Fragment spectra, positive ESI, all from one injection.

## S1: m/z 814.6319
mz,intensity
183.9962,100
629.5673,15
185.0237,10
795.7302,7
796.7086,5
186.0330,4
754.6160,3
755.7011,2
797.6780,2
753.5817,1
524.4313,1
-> Tentative composition C46H89NO8P+. A better scan would help confirm this. Observed at 22.6 min.

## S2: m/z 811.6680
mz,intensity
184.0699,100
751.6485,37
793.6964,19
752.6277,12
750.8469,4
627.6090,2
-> Tentative composition C47H92N2O6P+. Observed at 22.7 min.

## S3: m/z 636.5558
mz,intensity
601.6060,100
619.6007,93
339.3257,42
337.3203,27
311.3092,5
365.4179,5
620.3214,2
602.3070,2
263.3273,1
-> Likely inorganic or metal-containing ion. Observed at 22.7 min.

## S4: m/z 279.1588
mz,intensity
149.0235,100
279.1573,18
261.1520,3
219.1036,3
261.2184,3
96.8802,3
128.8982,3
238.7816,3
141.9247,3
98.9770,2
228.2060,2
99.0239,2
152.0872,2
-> Likely formula C16H22O4 ([M+H]+, ion C16H23O4+). A better scan would help confirm this. Observed at 22.7 min.
Assigned peaks: 279.1573: C16H23O4+ (precursor) | 149.0235: C8H5O3+ loss of C8H18O
Chance of each structure for C16H22O4 [M+H]+: Dibutyl phthalate, CCCCOC(=O)c1ccccc1C(=O)OCCCC: 27% | Octyl hydrogen phthalate, CCCCCCCCOC(=O)c1ccccc1C(=O)O: 6% | Diisobutyl phthalate, CC(C)COC(=O)c1ccccc1C(=O)OCC(C)C: 6% | not listed: 61%

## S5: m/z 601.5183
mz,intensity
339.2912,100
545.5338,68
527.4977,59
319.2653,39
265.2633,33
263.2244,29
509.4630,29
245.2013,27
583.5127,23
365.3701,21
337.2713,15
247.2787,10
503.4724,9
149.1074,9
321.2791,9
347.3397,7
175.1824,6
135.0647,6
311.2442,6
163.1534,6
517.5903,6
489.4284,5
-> Tentative composition C39H69O4+. Observed at 22.7 min.

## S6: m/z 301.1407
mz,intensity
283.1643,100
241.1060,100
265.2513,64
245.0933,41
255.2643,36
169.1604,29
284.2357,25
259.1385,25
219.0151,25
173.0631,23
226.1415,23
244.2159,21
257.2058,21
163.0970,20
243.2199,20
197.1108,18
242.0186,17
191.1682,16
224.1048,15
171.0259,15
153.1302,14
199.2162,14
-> Tentative composition C16H22NaO4+. Another ion of the same compound would help confirm this. Observed at 22.8 min.

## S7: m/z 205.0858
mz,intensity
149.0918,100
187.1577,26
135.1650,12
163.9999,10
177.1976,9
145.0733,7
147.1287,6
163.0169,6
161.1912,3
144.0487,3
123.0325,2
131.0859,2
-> Tentative composition C12H13O3+. A better scan would help confirm this. Much of the strong signal is not assigned to this ion. Observed at 22.8 min.

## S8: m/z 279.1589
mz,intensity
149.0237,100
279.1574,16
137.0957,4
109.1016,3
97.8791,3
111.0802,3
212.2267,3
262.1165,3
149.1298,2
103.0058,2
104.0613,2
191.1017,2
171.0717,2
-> [M+H]+ of C16H22O4; a weak lead is Dibutyl phthalate, CCCCOC(=O)c1ccccc1C(=O)OCCCC or something close to it. Likely class: Benzene and substituted derivatives. Observed at 22.9 min.
Assigned peaks: 279.1574: C16H23O4+ (precursor) | 149.0237: C8H5O3+ loss of C8H18O
Chance of each structure for C16H22O4 [M+H]+: Dibutyl phthalate, CCCCOC(=O)c1ccccc1C(=O)OCCCC: 51% | Diisobutyl phthalate, CC(C)COC(=O)c1ccccc1C(=O)OCC(C)C: 7% | MEHP, CCCCC(CC)COC(=O)c1ccccc1C(=O)O: 5% | not listed: 37%

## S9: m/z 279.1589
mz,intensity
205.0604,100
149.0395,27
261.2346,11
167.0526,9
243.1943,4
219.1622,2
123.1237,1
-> Composition C16H23O4+; not identified further. A better scan would help confirm this. Much of the strong signal is not assigned to this ion. Observed at 22.9 min.

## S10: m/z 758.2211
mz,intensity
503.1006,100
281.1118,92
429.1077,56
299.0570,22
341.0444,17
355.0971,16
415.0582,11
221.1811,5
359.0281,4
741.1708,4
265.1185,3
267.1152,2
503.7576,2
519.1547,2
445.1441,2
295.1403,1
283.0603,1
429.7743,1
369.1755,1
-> Likely siloxane background ion. A better scan would help confirm this. Observed at 22.9 min.

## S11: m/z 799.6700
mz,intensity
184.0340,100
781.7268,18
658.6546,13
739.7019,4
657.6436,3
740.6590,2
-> Tentative composition C46H92N2O6P+. Much of the strong signal is not assigned to this ion. Observed at 22.9 min.

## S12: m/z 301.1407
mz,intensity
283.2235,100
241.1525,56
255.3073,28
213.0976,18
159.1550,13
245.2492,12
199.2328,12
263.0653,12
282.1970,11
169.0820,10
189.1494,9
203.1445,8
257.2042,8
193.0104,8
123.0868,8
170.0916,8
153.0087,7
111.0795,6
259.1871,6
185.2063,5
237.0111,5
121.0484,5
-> Composition C16H22NaO4+; not identified further. Another ion of the same compound would help confirm this. Observed at 22.9 min.

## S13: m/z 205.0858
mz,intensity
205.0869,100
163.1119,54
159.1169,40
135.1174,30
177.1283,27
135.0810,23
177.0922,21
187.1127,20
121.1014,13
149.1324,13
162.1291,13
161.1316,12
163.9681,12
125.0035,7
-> Tentative composition C12H13O3+. A better scan would help confirm this. Observed at 23.0 min.

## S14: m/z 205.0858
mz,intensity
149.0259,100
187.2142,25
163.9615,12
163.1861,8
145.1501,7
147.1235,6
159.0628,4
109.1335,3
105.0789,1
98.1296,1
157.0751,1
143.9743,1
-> Composition C12H13O3+; not identified further. A better scan would help confirm this. Much of the strong signal is not assigned to this ion. Observed at 23.0 min.

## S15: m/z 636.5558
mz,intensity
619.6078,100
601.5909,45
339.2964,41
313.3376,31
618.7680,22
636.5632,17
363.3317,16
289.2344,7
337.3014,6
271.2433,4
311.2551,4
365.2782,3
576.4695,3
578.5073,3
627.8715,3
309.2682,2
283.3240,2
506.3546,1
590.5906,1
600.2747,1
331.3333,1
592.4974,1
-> Likely inorganic or metal-containing ion. Observed at 23.0 min.

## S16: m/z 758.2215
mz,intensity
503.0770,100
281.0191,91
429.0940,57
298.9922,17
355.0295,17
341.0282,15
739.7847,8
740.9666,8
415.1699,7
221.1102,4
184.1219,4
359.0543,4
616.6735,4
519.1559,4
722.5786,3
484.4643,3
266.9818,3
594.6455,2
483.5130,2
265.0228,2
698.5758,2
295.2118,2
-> Likely siloxane background ion. A better scan would help confirm this. Observed at 23.0 min.

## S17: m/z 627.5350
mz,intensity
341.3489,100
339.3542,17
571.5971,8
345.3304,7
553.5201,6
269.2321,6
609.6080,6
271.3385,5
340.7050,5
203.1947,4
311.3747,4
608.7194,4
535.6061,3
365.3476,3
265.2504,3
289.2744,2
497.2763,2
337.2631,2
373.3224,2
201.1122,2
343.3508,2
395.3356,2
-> Composition C41H71O4+; not identified further. A better scan would help confirm this. Much of the strong signal is not assigned to this ion. Observed at 23.1 min.

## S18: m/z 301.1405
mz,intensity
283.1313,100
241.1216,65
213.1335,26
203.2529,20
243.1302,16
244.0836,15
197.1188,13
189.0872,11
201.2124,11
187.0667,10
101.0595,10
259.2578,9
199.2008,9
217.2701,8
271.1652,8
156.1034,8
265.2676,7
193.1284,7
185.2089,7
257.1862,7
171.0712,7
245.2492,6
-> Tentative composition C16H22NaO4+. Observed at 23.1 min.
Assigned peaks: 283.1313: C16H20NaO3+ loss of H2O | 241.1216: C16H17O2+ loss of H5NaO2 | 101.0595: C5H9O2+

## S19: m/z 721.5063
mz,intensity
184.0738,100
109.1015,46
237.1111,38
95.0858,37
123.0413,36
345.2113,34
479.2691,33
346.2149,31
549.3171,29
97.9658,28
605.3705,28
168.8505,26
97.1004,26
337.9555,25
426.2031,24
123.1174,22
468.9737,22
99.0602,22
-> Fragments with one fitting formula: 123.1174 C9H15+, 109.1015 C8H13+, 95.0858 C7H11+. Formula: undetermined. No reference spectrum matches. Observed at 23.1 min.

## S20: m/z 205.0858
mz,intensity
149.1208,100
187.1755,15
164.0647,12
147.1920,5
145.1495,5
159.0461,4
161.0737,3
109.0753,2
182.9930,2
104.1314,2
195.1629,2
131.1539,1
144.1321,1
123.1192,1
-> Composition C12H13O3+; not identified further. A better scan would help confirm this. Much of the strong signal is not assigned to this ion. Observed at 23.2 min.

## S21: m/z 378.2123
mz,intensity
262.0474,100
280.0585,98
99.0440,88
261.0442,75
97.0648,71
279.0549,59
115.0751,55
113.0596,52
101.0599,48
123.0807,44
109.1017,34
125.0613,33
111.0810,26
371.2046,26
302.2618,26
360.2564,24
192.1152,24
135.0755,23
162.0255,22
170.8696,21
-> Fragments with one fitting formula: 123.0807 C8H11O+, 115.0751 C6H11O2+, 113.0596 C6H9O2+, 111.0810 C7H11O+, 109.1017 C8H13+, 101.0599 C5H9O2+, 99.0440 C5H7O2+, 97.0648 C6H9O+. Formula: undetermined. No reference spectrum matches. Observed at 23.2 min.

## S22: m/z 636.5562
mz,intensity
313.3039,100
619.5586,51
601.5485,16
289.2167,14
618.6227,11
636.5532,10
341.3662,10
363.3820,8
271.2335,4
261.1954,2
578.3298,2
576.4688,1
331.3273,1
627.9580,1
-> Tentative composition C39H74NO5+. A better scan would help confirm this. Much of the strong signal is not assigned to this ion. Observed at 23.2 min.

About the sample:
Sample origin: Homo sapiens
Acquired on: LTQ Orbitrap Velos
Sample metadata: time: 0 h; extract: chloroform/methanol lipid phase (MPLEx); treatment: mock infection (no virus); method: lipidomics LC-MS/MS positive mode, LTQ Orbitrap Velos; material: hepatocarcinoma cell line cells
Dataset: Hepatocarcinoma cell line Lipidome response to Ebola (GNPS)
